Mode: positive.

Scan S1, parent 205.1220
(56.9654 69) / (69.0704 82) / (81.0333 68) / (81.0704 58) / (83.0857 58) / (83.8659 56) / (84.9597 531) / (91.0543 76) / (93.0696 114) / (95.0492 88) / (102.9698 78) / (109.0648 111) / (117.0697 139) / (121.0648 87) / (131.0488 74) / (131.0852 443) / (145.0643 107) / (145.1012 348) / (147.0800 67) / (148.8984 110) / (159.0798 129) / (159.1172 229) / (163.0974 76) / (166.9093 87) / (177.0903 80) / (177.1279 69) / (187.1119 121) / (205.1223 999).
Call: Composition C13H17O2+; not identified further. (p = 0.99). Observed at 3.9 min.
Fragment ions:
  m/z 69.0704 C5H9+
  m/z 81.0333 C5H5O+
  m/z 81.0704 C6H9+
  m/z 83.0857 C6H11+
  m/z 91.0543 C7H7+
  m/z 93.0696 C7H9+
  m/z 95.0492 C6H7O+
  m/z 109.0648 C7H9O+ (C6H8O lost)
  m/z 117.0697 C9H9+ (C4H8O2 lost)
  m/z 121.0648 C8H9O+ (C5H8O lost)
  m/z 131.0488 C9H7O+ (C4H10O lost)
  m/z 131.0852 C10H11+ (C3H6O2 lost)
  m/z 145.0643 C10H9O+ (C3H8O lost)
  m/z 145.1012 C11H13+ (C2H4O2 lost)
  m/z 147.0800 C10H11O+ (C3H6O lost)
  m/z 159.0798 C11H11O+ (C2H6O lost)
  m/z 159.1172 C12H15+ (CH2O2 lost)
  m/z 177.0903 C11H13O2+ (C2H4 lost)
  m/z 177.1279 C12H17O+ (CO lost)
  m/z 187.1119 C13H15O+ (H2O lost)
  m/z 205.1223 C13H17O2+ precursor

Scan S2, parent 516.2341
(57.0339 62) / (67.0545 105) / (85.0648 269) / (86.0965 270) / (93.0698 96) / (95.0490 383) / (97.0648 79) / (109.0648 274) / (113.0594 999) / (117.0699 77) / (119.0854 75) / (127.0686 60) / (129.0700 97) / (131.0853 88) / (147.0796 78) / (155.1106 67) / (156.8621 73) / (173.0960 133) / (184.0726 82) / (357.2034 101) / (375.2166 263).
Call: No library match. Formula candidates: C24H39NO9P+ (score 0.65, explains 90%). Under C24H39NO9P+: peaks explained: 375.2166 C22H31O5+, 357.2034 C15H34O7P+, 184.0726 C5H15NO4P+, 173.0960 C12H13O+, 147.0796 C10H11O+, 131.0853 C10H11+, 129.0700 C10H9+, 119.0854 C9H11+, 117.0699 C9H9+, 113.0594 C6H9O2+, 109.0648 C7H9O+, 97.0648 C6H9O+, 95.0490 C6H7O+, 93.0698 C7H9+, 86.0965 C5H12N+, 85.0648 C5H9O+, 67.0545 C5H7+, 57.0339 C3H5O+. Neutral losses: C2H8NO4P to 375.2166. Observed at 3.9 min.

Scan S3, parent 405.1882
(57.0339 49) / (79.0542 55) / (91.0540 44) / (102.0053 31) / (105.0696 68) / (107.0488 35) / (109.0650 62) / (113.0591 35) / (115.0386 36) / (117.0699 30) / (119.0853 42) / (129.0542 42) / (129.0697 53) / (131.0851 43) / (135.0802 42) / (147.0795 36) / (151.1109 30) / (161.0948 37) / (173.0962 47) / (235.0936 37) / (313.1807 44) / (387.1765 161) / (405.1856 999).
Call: Tentative composition C20H30NaO7+. (p = 0.66). Observed at 4.0 min.
Fragment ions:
  m/z 57.0339 C3H5O+
  m/z 79.0542 C6H7+
  m/z 91.0540 C7H7+
  m/z 105.0696 C8H9+
  m/z 107.0488 C7H7O+
  m/z 109.0650 C7H9O+
  m/z 113.0591 C6H9O2+
  m/z 115.0386 C5H7O3+
  m/z 117.0699 C9H9+
  m/z 119.0853 C9H11+
  m/z 129.0542 C6H9O3+
  m/z 129.0697 C10H9+
  m/z 131.0851 C10H11+
  m/z 135.0802 C9H11O+
  m/z 147.0795 C10H11O+
  m/z 151.1109 C10H15O+
  m/z 173.0962 C12H13O+
  m/z 235.0936 C11H16NaO4+
  m/z 313.1807 C20H25O3+ (H5NaO4 lost)
  m/z 387.1765 C20H28NaO6+ (H2O lost)
  m/z 405.1856 C20H30NaO7+ precursor

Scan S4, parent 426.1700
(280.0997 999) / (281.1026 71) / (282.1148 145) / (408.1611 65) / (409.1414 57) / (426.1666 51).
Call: Tentative composition C19H28N3O6S+. (p = 0.58). Observed at 4.0 min.
Candidates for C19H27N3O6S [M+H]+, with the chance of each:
  18% NC(CCC(=O)NC(CSCCCc1ccccc1)C(=O)NCC(=O)O)C(=O)O
  82% something else
Fragment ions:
  m/z 280.0997 C14H18NO3S+
  m/z 282.1148 C14H20NO3S+
  m/z 409.1414 C19H25N2O6S+ (NH3 lost)
  m/z 426.1666 C19H28N3O6S+ precursor

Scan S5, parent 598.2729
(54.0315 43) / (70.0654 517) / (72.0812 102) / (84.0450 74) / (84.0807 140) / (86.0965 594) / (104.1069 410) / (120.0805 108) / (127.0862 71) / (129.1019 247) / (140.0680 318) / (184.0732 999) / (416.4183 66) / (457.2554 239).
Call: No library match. No formula scored well. Neutral losses: C2H8NO4P to 457.2554. By mass alone: 129.1019 C6H13N2O+, 127.0862 C6H11N2O+, 120.0805 C8H10N+, 104.1069 C5H14NO+, 86.0965 C5H12N+, 84.0807 C5H10N+, 72.0812 C4H10N+, 70.0654 C4H8N+. Commonly read as 104.1069 (choline), 70.0654 (proline immonium), though other structures fit. Observed at 4.0 min.

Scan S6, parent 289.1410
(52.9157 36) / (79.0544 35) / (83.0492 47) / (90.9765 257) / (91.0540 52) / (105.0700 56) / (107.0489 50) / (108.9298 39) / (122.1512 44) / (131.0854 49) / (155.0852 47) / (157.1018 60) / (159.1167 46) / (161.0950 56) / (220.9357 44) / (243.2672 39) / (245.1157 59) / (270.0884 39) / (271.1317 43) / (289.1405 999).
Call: Tentative composition C15H22NaO4+. Observed at 4.0 min.

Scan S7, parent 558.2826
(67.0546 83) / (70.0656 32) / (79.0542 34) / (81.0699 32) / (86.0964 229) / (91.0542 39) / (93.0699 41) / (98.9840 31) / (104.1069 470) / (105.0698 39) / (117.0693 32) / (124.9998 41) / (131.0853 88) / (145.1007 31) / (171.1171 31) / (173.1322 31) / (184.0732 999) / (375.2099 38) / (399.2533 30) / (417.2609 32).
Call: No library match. Formula candidates: C27H45NO9P+ (score 0.37, explains 100%). By mass alone: 131.0853 C10H11+, 104.1069 C5H14NO+, 86.0964 C5H12N+, 67.0546 C5H7+. Commonly read as 104.1069 (choline), though other structures fit. Observed at 4.0 min.

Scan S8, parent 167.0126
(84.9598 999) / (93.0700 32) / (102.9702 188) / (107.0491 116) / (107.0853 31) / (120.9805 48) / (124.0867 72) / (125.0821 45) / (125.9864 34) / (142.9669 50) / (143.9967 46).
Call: Likely calcium adduct ion: CaC5H7N2O2+. (p = 0.86). Observed at 4.0 min.

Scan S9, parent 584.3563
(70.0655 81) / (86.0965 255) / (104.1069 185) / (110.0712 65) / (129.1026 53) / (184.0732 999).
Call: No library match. No formula scored well. By mass alone: 129.1026 C6H13N2O+, 110.0712 C5H8N3+, 104.1069 C5H14NO+, 86.0965 C5H12N+, 70.0655 C4H8N+. Commonly read as 104.1069 (choline), though other structures fit. Observed at 4.0 min.

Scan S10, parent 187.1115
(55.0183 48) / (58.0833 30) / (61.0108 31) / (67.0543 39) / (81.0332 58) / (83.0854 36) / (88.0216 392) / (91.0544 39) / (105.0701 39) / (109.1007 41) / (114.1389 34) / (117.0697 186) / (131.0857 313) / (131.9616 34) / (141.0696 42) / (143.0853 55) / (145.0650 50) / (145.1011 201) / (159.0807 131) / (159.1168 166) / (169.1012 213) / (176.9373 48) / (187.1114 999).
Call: Composition C13H15O+; not identified further. (p = 0.99). Observed at 4.0 min.
Fragment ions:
  m/z 55.0183 C3H3O+
  m/z 67.0543 C5H7+
  m/z 81.0332 C5H5O+
  m/z 83.0854 C6H11+
  m/z 91.0544 C7H7+ (C6H8O lost)
  m/z 105.0701 C8H9+ (C5H6O lost)
  m/z 117.0697 C9H9+ (C4H6O lost)
  m/z 131.0857 C10H11+ (C3H4O lost)
  m/z 141.0696 C11H9+ (C2H6O lost)
  m/z 143.0853 C11H11+ (C2H4O lost)
  m/z 145.0650 C10H9O+ (C3H6 lost)
  m/z 145.1011 C11H13+ (C2H2O lost)
  m/z 159.0807 C11H11O+ (C2H4 lost)
  m/z 159.1168 C12H15+ (CO lost)
  m/z 169.1012 C13H13+ (H2O lost)
  m/z 187.1114 C13H15O+ precursor

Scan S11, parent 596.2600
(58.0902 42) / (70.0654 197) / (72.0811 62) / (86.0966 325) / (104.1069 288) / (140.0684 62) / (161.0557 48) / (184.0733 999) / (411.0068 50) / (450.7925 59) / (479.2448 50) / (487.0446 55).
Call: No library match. No formula scored well. By mass alone: 104.1069 C5H14NO+, 86.0966 C5H12N+, 72.0811 C4H10N+, 70.0654 C4H8N+. Commonly read as 104.1069 (choline), 70.0654 (proline immonium), though other structures fit. Observed at 4.1 min.

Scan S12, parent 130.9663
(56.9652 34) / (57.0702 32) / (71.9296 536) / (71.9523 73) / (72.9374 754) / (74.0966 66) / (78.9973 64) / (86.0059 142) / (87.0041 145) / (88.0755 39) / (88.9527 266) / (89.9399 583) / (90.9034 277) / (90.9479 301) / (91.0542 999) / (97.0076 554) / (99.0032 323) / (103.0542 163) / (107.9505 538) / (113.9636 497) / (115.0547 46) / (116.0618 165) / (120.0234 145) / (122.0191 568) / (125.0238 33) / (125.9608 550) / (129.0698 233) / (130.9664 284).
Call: Likely inorganic or metal-containing ion. (p = 0.80). Observed at 4.1 min.

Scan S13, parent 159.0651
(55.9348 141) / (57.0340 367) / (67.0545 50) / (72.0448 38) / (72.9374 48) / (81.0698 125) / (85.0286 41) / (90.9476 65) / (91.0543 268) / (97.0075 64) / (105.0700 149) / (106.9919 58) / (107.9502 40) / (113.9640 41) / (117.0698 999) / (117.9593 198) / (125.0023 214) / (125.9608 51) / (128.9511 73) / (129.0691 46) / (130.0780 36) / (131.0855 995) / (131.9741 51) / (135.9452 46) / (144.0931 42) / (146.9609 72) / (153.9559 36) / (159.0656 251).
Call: Tentative composition C7H11O4+. This scan alone may not settle the call. Observed at 4.1 min.

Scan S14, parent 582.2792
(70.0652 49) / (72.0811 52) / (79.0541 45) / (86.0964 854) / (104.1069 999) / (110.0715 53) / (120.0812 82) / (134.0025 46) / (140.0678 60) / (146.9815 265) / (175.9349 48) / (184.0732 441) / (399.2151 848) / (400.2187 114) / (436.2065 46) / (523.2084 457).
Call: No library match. No formula scored well. By mass alone: 120.0812 C8H10N+, 110.0715 C5H8N3+, 104.1069 C5H14NO+, 86.0964 C5H12N+, 72.0811 C4H10N+. Commonly read as 104.1069 (choline), though other structures fit. Observed at 4.1 min.

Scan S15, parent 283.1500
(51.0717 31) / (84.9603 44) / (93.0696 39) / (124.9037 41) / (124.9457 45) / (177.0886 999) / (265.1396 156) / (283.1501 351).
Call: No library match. No formula scored well. Neutral losses: H2O to 265.1396. Observed at 4.1 min.

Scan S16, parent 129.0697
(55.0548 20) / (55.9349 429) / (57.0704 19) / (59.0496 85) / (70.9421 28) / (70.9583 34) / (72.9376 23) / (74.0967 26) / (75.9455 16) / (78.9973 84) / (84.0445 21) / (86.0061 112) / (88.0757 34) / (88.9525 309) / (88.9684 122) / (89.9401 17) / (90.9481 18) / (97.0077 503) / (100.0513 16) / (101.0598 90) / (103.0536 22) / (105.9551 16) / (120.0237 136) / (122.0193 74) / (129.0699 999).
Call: Tentative composition C10H9+. Possibly formed in the source. Observed at 4.1 min.

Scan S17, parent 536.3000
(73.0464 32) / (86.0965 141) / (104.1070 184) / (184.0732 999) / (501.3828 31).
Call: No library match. No formula scored well. By mass alone: 104.1070 C5H14NO+, 86.0965 C5H12N+. Commonly read as 104.1070 (choline), though other structures fit. Observed at 4.2 min.

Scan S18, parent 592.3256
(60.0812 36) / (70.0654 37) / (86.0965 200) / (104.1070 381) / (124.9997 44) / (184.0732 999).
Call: Tentative composition C28H51NO10P+. This scan alone may not settle the call. (p = 0.73). Observed at 4.2 min.
Candidates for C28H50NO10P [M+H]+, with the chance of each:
  10% 2-(prostaglandin H2)-glycero-3-phosphocholine, CCCCCC(O)C=CC1C2CC(OO2)C1CC=CCCCC(=O)OC(CO)COP(=O)([O-])OCC[N+](C)(C)C
  7% 2-(prostaglandin E2)-glycero-3-phosphocholine, CCCCCC(O)C=CC1C(O)CC(=O)C1CC=CCCCC(=O)OC(CO)COP(=O)([O-])OCC[N+](C)(C)C
  83% something else
Fragment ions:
  m/z 86.0965 C5H12N+
  m/z 104.1070 C5H14NO+
  m/z 124.9997 C2H6O4P+
  m/z 184.0732 C5H15NO4P+

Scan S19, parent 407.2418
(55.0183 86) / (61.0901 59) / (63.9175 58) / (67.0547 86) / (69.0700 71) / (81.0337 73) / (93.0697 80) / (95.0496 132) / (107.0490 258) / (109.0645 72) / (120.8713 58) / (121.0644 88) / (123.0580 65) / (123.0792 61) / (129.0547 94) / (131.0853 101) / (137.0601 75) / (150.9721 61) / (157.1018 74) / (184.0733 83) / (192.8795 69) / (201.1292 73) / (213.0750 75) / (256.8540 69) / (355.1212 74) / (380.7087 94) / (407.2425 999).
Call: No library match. Formula candidates: C23H35O6+ (score 0.59, explains 72%). Top candidate: [M+H]+ of C23H34O6. Under C23H35O6+: main product ions: 213.0750 C10H13O5+, 157.1018 C12H13+, 137.0601 C8H9O2+, 131.0853 C10H11+, 129.0547 C6H9O3+, 121.0644 C8H9O+, 109.0645 C7H9O+, 107.0490 C7H7O+, 95.0496 C6H7O+, 93.0697 C7H9+, 81.0337 C5H5O+, 69.0700 C5H9+, 67.0547 C5H7+, 55.0183 C3H3O+. Observed at 4.2 min.

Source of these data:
Source: Mus musculus
Acquired on: Q Exactive
Preparation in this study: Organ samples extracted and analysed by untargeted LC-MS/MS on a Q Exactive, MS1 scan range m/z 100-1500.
Material: heart
Sex: female
Title: ABX 3D Mouse Plates 22-28
Keywords: 3DMouse
